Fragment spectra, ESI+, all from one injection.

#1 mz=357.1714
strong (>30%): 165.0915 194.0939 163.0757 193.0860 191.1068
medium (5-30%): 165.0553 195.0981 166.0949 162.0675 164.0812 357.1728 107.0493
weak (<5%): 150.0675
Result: [M+H]+ of C21H24O5; best candidate, uncertain: C=CCc1ccc(OC(C)C(=O)c2ccc(OC)c(OC)c2)c(OC)c1. (p = 0.56). Elutes at 605 s.
Possible structures for C21H24O5 [M+H]+ (probability): C=CCc1ccc(OC(C)C(=O)c2ccc(OC)c(OC)c2)c(OC)c1 56%; not listed 44%
Peak formulas, by exact mass: 107.0493 = C7H7O+; 163.0757 = C10H11O2+; 165.0553 = C9H9O3+; 165.0915 = C10H13O2+; 191.1068 = C12H15O2+; 193.0860 = C11H13O3+; 194.0939 = C11H14O3+•; 357.1728 = C21H25O5+ (precursor)

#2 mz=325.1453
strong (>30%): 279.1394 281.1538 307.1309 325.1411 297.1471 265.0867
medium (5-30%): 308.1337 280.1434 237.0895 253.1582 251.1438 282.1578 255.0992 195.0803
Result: Losses from the precursor: CO2 to 281.1538, CH2O2 to 279.1394, C2H2O3 to 251.1438. No confident formula. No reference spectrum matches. Elutes at 615 s.

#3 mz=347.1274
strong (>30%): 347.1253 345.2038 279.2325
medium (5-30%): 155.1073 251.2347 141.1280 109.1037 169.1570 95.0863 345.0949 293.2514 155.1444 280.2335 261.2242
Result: The ion is C20H20NaO4+. This ion alone may not settle the call. Elutes at 615 s.

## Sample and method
MS platform: Maxis II HD Bruker q-TOF
Run details: method: filtering window 7 Da; material: NIH natural products library plate 15
Study: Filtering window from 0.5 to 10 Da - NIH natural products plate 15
Tags: Spectral libraries, Filtering windows, NIH
Repository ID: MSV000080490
